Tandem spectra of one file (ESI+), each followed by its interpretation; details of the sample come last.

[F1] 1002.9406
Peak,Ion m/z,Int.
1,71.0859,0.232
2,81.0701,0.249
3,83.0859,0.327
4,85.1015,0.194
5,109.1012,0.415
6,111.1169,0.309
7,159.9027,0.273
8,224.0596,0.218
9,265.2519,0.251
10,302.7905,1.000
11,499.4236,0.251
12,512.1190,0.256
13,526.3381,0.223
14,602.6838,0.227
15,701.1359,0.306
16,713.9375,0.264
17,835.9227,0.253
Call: Best ion formula, uncertain: C64H124NO6+. Eluted at 22.4 min. Collision energy 30.

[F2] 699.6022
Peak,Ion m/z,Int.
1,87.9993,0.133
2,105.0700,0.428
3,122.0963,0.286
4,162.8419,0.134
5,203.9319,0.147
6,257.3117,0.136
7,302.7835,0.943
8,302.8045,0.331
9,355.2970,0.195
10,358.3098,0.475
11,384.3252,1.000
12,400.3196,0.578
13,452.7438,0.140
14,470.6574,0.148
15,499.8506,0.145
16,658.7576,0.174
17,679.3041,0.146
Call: No confident match or formula. Eluted at 22.4 min. Collision energy 30.

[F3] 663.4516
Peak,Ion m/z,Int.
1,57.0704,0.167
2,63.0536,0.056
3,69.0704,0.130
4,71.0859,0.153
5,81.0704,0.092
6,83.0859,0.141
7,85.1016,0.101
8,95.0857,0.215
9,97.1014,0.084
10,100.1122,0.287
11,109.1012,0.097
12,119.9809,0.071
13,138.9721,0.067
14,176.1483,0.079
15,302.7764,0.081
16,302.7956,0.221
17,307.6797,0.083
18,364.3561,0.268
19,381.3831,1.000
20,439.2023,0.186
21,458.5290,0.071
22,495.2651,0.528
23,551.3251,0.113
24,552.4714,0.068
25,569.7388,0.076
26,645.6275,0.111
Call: Likely formula C42H63O4P ([M+H]+, ion C42H64O4P+). Eluted at 22.4 min. Collision energy 30.

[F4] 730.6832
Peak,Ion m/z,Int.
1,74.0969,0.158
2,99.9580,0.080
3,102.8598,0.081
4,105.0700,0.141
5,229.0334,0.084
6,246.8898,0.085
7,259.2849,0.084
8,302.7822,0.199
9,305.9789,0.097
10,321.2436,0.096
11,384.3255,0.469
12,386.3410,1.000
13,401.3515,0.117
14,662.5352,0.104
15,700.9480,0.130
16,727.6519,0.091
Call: No confident match or formula. Eluted at 22.4 min. Collision energy 30.

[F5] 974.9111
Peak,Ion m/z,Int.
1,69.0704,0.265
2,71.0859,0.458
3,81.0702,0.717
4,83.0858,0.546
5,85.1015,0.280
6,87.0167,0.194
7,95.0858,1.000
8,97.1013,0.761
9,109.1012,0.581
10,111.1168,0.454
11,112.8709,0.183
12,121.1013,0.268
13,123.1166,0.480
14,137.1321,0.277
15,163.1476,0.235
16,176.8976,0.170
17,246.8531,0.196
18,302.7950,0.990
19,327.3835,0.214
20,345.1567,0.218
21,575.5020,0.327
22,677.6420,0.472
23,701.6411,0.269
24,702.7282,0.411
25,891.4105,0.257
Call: Likely formula C62H116O6 ([M+NH4]+, ion C62H120NO6+). A better scan would help confirm this. Eluted at 22.4 min. Collision energy 30.
Peaks: 163.1476 C12H19+; 137.1321 C10H17+; 123.1166 C9H15+; 121.1013 C9H13+; 111.1168 C8H15+; 109.1012 C8H13+; 97.1013 C7H13+; 95.0858 C7H11+; 85.1015 C6H13+; 83.0858 C6H11+; 81.0702 C6H9+; 71.0859 C5H11+; 69.0704 C5H9+

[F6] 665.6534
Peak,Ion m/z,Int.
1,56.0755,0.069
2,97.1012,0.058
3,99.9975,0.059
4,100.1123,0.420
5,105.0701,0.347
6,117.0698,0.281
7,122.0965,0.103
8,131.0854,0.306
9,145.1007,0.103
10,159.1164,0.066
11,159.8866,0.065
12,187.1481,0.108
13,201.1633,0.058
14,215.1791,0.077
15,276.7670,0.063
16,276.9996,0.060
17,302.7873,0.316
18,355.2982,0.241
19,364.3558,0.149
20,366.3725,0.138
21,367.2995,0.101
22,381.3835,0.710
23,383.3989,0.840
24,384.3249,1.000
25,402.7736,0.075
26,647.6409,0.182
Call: Likely formula C42H84N2O3 ([M+H]+, ion C42H85N2O3+). The spectrum may be mixed. Eluted at 22.4 min. Collision energy 30.

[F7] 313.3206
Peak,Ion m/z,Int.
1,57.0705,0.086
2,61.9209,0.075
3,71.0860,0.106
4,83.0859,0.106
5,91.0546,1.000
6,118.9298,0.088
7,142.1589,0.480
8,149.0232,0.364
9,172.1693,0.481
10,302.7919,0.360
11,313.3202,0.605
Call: Best ion formula, uncertain: C19H41N2O+. Eluted at 22.4 min. Collision energy 30.
Peaks: 313.3202 precursor; 172.1693 C10H22NO+; 142.1589 C9H20N+; 91.0546 C7H7+; 83.0859 C6H11+; 71.0860 C5H11+; 57.0705 C4H9+

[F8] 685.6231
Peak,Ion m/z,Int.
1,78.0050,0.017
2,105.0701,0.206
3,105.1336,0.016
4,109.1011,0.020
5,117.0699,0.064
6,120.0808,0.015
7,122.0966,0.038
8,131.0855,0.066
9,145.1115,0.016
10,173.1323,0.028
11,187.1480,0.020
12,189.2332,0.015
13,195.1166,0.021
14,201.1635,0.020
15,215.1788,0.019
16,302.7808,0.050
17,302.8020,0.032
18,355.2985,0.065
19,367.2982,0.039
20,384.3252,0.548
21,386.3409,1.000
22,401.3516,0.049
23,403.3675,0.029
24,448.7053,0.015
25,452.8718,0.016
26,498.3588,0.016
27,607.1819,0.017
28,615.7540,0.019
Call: Best ion formula, uncertain: C44H81N2O3+. Eluted at 22.4 min. Collision energy 30.

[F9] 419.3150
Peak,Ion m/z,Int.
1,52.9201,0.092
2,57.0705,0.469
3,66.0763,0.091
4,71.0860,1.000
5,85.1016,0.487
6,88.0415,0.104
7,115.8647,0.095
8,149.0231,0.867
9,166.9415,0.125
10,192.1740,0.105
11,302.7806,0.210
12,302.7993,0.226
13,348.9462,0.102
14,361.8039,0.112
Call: Likely formula C26H42O4 ([M+H]+, ion C26H43O4+). The call may need more than this one scan. Eluted at 22.4 min. Collision energy 30.
Peaks: 149.0231 C8H5O3+; 85.1016 C6H13+; 71.0860 C5H11+; 57.0705 C4H9+

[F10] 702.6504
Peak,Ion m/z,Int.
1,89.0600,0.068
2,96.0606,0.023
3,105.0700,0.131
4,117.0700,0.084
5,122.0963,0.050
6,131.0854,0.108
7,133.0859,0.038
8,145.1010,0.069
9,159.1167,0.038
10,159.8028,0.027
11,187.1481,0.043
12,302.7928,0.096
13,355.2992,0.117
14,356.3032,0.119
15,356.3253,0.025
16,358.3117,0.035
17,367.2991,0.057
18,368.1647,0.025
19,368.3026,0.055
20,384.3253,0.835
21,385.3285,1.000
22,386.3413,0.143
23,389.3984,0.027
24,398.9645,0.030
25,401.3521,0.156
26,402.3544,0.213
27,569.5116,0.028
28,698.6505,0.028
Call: Not annotated. The spectrum may be mixed. Eluted at 22.4 min. Collision energy 30.

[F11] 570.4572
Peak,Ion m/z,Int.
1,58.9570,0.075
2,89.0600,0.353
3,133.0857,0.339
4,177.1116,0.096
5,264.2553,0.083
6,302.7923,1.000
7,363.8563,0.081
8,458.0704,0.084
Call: Best ion formula, uncertain: C29H64NO9+. The call may need more than this one scan. Some main peaks are unassigned, so the spectrum may be mixed. Eluted at 22.3 min. Collision energy 30.

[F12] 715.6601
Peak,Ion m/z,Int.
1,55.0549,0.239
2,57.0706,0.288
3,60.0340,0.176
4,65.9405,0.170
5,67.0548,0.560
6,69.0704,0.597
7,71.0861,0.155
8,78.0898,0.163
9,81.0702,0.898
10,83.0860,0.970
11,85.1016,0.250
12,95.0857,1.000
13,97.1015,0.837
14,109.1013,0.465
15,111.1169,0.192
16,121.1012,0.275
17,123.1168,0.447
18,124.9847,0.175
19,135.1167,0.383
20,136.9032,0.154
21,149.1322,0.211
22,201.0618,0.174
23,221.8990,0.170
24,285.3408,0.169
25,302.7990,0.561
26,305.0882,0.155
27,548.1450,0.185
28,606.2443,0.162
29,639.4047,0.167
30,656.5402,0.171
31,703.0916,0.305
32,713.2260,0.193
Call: Likely formula C47H88O5 ([M+H-H2O]+, ion C47H87O4+). A better scan would help confirm this. Eluted at 22.4 min. Collision energy 30.
Peaks: 149.1322 C11H17+; 135.1167 C10H15+; 123.1168 C9H15+; 121.1012 C9H13+; 111.1169 C8H15+; 109.1013 C8H13+; 97.1015 C7H13+; 95.0857 C7H11+; 85.1016 C6H13+; 83.0860 C6H11+; 81.0702 C6H9+; 71.0861 C5H11+; 69.0704 C5H9+; 67.0548 C5H7+; 57.0706 C4H9+; 55.0549 C4H7+

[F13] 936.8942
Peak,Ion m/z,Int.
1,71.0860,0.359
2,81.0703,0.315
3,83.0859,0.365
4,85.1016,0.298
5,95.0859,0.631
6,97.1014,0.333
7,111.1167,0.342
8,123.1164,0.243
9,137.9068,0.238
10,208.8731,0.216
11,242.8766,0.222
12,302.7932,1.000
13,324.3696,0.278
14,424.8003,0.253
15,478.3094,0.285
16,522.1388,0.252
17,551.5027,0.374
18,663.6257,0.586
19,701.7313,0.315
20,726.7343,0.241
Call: Best ion formula, uncertain: C59H118NO6+. Eluted at 22.4 min. Collision energy 30.

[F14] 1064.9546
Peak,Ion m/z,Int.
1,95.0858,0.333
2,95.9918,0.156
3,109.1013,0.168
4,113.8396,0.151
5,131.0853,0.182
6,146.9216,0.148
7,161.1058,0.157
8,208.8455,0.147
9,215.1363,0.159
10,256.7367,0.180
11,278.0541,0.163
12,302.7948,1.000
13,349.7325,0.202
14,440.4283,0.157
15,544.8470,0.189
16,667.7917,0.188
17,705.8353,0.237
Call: Unassigned. Eluted at 22.4 min. Collision energy 30.

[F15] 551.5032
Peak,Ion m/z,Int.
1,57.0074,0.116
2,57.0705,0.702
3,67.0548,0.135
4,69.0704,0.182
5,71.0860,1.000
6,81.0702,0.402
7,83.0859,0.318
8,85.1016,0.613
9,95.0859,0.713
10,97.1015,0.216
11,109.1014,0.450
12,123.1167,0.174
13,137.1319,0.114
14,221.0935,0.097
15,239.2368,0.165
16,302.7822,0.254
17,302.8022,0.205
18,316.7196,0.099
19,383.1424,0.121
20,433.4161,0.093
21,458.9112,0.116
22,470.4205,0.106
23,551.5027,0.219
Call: Best ion formula, uncertain: C35H67O4+. Eluted at 22.4 min. Collision energy 30.
Peaks: 551.5027 precursor; 239.2368 C16H31O+; 137.1319 C10H17+; 123.1167 C9H15+; 109.1014 C8H13+; 97.1015 C7H13+; 95.0859 C7H11+; 85.1016 C6H13+; 83.0859 C6H11+; 81.0702 C6H9+; 71.0860 C5H11+; 69.0704 C5H9+; 67.0548 C5H7+; 57.0705 C4H9+

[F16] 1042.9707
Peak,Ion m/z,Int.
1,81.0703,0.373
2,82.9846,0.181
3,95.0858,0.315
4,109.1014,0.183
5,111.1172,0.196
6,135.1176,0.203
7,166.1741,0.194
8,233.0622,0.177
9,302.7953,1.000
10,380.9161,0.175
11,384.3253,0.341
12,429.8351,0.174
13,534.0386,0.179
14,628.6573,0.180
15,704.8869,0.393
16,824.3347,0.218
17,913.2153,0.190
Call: Unknown. Eluted at 22.4 min. Collision energy 30.

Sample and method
MS platform: Thermo Q Exactive HF-X Orbitrap
Sample metadata: run type: pooled QC; method: data-dependent MS2, positive mode; chromatography: Reversed phase; Thermo Accucore C30 (150 x 2.1mm,2.6um); material: Hep3B Cells
Study: Hep3B PNPLA3 wild type and PNPLA3(I148M) lipidomics
Accession: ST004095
